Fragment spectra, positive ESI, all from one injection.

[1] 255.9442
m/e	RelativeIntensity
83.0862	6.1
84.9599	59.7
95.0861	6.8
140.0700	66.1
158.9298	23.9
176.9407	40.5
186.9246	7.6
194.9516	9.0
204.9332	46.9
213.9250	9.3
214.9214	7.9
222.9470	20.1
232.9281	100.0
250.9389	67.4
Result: Reads as inorganic or metal-containing ion. tR 71 s.

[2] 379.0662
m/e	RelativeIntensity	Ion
110.0609	5.8
138.0566	6.7
147.0439	34.1	C9H7O2+
155.0471	4.6	C9H8NaO+
169.0285	22.2
199.0895	5.8
232.9306	8.7
233.0268	100.0	C6H10NaO8+
234.0344	6.4
250.9423	8.6
317.3367	5.3
379.0686	18.4
Result: Tentatively Coumaroyl + C6H9O8, O=C(C=Cc1ccc(O)cc1)OC(C(=O)O)C(O)C(O)C(O)C(=O)O (C15H16O10, [M+Na]+). tR 77 s.
Ranked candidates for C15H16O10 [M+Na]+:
  Coumaroyl + C6H9O8, O=C(C=Cc1ccc(O)cc1)OC(C(=O)O)C(O)C(O)C(O)C(=O)O, p=0.64
  something else, p=0.36

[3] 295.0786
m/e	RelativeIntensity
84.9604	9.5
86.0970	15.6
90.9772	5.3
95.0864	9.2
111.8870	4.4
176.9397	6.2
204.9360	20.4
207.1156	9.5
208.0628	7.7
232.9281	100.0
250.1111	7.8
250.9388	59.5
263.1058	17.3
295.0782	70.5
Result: Low-mass fragments fit 95.0864 C7H11+, 86.0970 C5H12N+. Commonly read as 86.0970 (leucine or isoleucine immonium), though other structures fit. tR 77 s.

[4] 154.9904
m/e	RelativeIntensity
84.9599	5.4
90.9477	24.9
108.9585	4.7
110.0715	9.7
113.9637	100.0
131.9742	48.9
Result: Reads as inorganic or metal-containing ion. tR 87 s.

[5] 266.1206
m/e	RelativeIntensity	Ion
84.9607	4.1
147.0441	43.5	C9H7O2+
148.0493	4.2
204.1021	100.0	C12H14NO2+ (C2H6S lost)
205.1057	16.3
Result: Likely formula C14H20NO2S ([M]+, ion C14H20NO2S+). tR 79 s.
Ranked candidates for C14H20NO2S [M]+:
  C[S+](C)CCCNC(=O)C=Cc1ccc(O)cc1 (in silico), p=0.24
  something else, p=0.76

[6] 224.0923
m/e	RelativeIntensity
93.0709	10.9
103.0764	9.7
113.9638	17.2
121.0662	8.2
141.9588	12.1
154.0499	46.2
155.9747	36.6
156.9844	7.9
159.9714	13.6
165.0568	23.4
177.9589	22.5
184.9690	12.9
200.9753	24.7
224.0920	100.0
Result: Ion formula probably C11H14NO4+. Another ion of the same compound would help confirm this. tR 74 s.

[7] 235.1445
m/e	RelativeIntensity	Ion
84.9605	7.5
89.1083	8.6	C4H13N2+
147.0441	100.0	C9H7O2+ coumaroyl acylium
148.0475	9.7
177.0548	14.6
179.1094	5.6
213.9230	17.2
218.1177	17.6	C13H16NO2+ (NH3 lost)
235.1470	14.0	C13H19N2O2+ precursor
Result: Likely Coumaroyl putrescin, NCCCCNC(=O)C=Cc1ccc(O)cc1 (C13H18N2O2, [M+H]+). A better scan would help confirm this. tR 77 s.
Ranked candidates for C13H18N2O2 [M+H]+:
  Coumaroyl putrescin, NCCCCNC(=O)C=Cc1ccc(O)cc1, p=0.80
  something else, p=0.20

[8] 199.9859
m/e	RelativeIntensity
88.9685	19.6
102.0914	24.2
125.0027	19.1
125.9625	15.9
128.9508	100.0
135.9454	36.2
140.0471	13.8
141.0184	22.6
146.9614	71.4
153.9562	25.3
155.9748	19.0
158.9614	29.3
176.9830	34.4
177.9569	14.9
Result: Reads as inorganic or metal-containing ion. tR 83 s.

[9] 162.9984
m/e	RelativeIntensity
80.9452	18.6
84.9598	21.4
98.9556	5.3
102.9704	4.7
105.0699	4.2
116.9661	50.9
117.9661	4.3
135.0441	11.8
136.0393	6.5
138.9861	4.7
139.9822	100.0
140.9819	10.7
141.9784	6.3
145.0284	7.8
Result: Reads as inorganic or metal-containing ion. tR 80 s.

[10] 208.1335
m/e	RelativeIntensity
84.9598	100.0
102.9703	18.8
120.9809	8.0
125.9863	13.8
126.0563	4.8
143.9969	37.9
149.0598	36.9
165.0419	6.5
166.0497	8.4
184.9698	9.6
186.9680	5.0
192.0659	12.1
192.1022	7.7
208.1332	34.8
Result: Ion formula probably C12H18NO2+. Some main peaks are unassigned, so the spectrum may be mixed. tR 86 s.

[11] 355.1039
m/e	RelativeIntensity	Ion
135.0456	5.9
145.0304	6.8
147.0459	10.0
163.0390	100.0	C9H7O3+
164.0426	12.3
219.0211	12.4
237.0321	12.8
311.0488	4.2
329.0549	9.1
Result: Tentatively Chlorogenic Acid, O=C(C=Cc1ccc(O)c(O)c1)OC1CC(O)(C(=O)O)CC(O)C1O (C16H18O9, [M+H]+). tR 72 s.
Ranked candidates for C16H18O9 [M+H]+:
  Chlorogenic Acid, O=C(C=Cc1ccc(O)c(O)c1)OC1CC(O)(C(=O)O)CC(O)C1O, p=0.55
  Cryptochlorogenic acid, O=C(C=Cc1ccc(O)c(O)c1)OC1C(O)CC(O)(C(=O)O)CC1O, p=0.05
  1-Caffeoylquinic acid, O=C(C=Cc1ccc(O)c(O)c1)OC1(C(=O)O)CC(O)C(O)C(O)C1, p=0.04
  something else, p=0.36

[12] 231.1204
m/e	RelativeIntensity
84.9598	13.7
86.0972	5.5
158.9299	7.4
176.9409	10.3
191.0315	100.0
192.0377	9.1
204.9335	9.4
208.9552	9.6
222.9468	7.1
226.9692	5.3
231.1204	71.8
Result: The ion is C9H20NaO5+. Another ion of the same compound would help confirm this. Some main peaks are unassigned, so the spectrum may be mixed. tR 82 s.

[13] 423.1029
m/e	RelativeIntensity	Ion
110.0614	14.6
111.0449	10.7	C6H7O2+
117.0369	22.0
138.0551	52.1	C7H8NO2+
139.0390	75.0	C7H7O3+
166.0499	100.0	C8H8NO3+
175.0779	14.4
203.0700	20.4	C12H11O3+
216.0686	13.0	C15H8N2+•
220.0998	14.8	C15H12N2+•
230.0840	16.2	C16H10N2+•
244.0630	11.7
258.0800	12.5	C17H10N2O+•
276.0914	12.2
Result: Tentatively DIMBOA, COc1ccc2c(c1)OC(O)C(=O)N2O (C9H9NO5, [2M+H]+). Another ion of the same compound would help confirm this. tR 85 s.

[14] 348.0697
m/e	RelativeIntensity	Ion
138.0560	9.2	C7H8NO2+
139.0395	64.4	C7H7O3+
152.0722	9.3
166.0509	8.6	C8H8NO3+
186.0163	100.0	C8H5NNaO3+
187.0220	7.7
208.0629	11.6
274.9133	5.0
348.0695	70.8	C14H15NNaO8+ precursor
Result: Likely formula C14H15NO8 ([M+Na]+, ion C14H15NNaO8+). Another ion of the same compound would help confirm this. tR 72 s.

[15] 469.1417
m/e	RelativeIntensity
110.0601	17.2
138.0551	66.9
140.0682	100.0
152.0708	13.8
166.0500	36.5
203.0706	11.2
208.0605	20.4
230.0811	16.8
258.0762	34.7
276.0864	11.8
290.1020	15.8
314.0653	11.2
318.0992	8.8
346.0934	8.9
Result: Low-mass fragments fit 152.0708 C8H10NO2+, 138.0551 C7H8NO2+, 110.0601 C6H8NO+. tR 71 s.

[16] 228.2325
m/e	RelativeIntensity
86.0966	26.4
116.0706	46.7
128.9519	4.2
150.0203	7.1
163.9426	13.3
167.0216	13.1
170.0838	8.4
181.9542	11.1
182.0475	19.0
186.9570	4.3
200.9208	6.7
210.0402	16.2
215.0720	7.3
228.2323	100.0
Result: Ion formula probably C14H30NO+. A better scan would help confirm this. tR 71 s.

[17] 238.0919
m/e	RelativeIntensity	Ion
84.9605	13.1
87.0442	100.0	C4H7O2+
89.0606	14.6	C4H9O2+
103.0398	4.7	C4H7O3+
103.0754	25.7	C5H11O2+
105.0548	39.1	C4H9O3+
120.0820	13.9
161.0467	15.1
163.0412	11.6
207.0536	14.2
208.0632	11.4
221.0689	11.2
Result: Likely formula C8H12O7 ([M+NH4]+, ion C8H16NO7+). tR 84 s.

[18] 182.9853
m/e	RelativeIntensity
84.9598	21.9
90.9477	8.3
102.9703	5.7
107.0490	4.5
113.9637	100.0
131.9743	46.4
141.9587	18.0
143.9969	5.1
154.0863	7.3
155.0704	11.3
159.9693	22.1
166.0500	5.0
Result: Reads as inorganic or metal-containing ion. tR 87 s.

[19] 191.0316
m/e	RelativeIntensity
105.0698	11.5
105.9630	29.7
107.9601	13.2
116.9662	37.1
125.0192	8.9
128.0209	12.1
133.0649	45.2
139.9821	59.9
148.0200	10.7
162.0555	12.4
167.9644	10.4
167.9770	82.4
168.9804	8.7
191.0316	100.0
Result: The ion is C8H8NaO4+. Another ion of the same compound would help confirm this. Some main peaks are unassigned, so the spectrum may be mixed. tR 87 s.

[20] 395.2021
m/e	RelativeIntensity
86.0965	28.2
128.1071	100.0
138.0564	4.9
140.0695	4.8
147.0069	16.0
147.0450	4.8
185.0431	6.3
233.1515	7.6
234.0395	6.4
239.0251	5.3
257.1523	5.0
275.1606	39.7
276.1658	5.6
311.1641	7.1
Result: Low-mass fragments fit 128.1071 C7H14NO+, 86.0965 C5H12N+. Commonly read as 86.0965 (leucine or isoleucine immonium), though other structures fit. tR 73 s.

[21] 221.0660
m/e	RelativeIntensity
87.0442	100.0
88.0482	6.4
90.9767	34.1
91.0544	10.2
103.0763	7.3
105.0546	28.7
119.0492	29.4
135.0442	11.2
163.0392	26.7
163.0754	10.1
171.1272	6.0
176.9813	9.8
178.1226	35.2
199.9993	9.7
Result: Ion formula probably C8H13O7+. Another ion of the same compound would help confirm this. tR 84 s.

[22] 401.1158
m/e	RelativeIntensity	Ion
99.0564	8.2
142.0883	10.6
159.0586	19.2	C6H11N2OS+
175.0552	4.6
184.0994	9.3
201.0706	5.9	C6H18O3PS+
303.1366	100.0	C13H23N2O4S+ (H3PO4 lost)
304.1393	17.4
Result: Tentatively S-acetylphosphopantotheine, CC(=O)SCCNC(=O)CCNC(=O)C(O)C(C)(C)COP(=O)(O)O (C13H25N2O8PS, [M+H]+). Class: Carboxylic acids and derivatives. tR 80 s.
Ranked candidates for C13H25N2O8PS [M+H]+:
  S-acetylphosphopantotheine, CC(=O)SCCNC(=O)CCNC(=O)C(O)C(C)(C)COP(=O)(O)O, p=0.68
  something else, p=0.32

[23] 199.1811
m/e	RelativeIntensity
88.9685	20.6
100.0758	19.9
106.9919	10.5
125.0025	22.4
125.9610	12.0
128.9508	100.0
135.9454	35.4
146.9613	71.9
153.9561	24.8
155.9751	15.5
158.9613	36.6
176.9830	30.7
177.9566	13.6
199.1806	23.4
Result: Ion formula probably C11H23N2O+. The call may need more than this one scan. Some main peaks are unassigned, so the spectrum may be mixed. tR 73 s.

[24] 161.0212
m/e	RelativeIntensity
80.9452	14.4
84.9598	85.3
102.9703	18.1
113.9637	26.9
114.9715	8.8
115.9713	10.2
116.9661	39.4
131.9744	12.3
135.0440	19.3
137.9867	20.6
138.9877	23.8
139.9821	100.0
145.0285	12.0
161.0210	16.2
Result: Reads as inorganic or metal-containing ion. tR 89 s.

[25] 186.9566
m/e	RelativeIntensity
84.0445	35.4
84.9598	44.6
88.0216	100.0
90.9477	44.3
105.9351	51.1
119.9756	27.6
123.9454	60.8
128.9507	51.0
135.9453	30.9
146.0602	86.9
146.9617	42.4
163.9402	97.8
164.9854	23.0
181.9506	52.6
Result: Reads as inorganic or metal-containing ion. tR 70 s.

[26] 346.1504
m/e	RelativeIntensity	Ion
85.0293	100.0	C4H5O2+
86.0972	7.5
97.0294	18.9	C5H5O2+
107.0491	80.5	C7H7O+
127.0390	28.0	C6H7O3+
145.0498	43.7	C6H9O4+
149.0618	39.9
163.0415	5.3
167.0725	7.5
180.0879	9.1
215.0726	8.7
233.0829	7.0
238.0625	4.7
323.0745	5.4
Result: Likely formula C15H20O8 ([M+NH4]+, ion C15H24NO8+). A better scan would help confirm this. tR 88 s.
Ranked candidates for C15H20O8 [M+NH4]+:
  O=C(O)CCc1ccc(OC2OC(CO)C(O)C(O)C2O)cc1, p=0.48
  COC(=O)Cc1ccc(OC2OC(CO)C(O)C(O)C2O)cc1, p=0.10
  something else, p=0.42

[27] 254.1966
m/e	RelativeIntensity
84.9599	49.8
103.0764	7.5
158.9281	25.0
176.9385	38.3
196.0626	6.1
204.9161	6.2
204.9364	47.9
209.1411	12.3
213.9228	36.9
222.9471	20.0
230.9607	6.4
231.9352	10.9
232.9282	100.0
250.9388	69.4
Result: Ion formula probably C11H28NO5+. A better scan would help confirm this. Some main peaks are unassigned, so the spectrum may be mixed. tR 76 s.

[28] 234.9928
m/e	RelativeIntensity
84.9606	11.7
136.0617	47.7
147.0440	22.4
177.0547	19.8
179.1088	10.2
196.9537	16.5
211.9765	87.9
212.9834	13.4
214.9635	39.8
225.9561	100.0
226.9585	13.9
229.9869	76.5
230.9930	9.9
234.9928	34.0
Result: Reads as inorganic or metal-containing ion. tR 88 s.

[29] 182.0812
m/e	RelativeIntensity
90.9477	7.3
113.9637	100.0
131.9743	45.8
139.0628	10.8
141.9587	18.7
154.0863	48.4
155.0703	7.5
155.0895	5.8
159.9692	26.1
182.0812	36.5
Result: Ion formula probably C9H12NO3+. Some main peaks are unassigned, so the spectrum may be mixed. tR 86 s.

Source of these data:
Source: Zea mays with Bacillus subtilis
Acquired on: Q-Exactive
Preparation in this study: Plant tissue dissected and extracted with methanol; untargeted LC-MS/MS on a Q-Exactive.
Sample: treatment: Bacillus subtilis inoculation; extract: methanol; material: corn plant tissue
Dataset: Corn-Bacillus Interaction V
Keywords: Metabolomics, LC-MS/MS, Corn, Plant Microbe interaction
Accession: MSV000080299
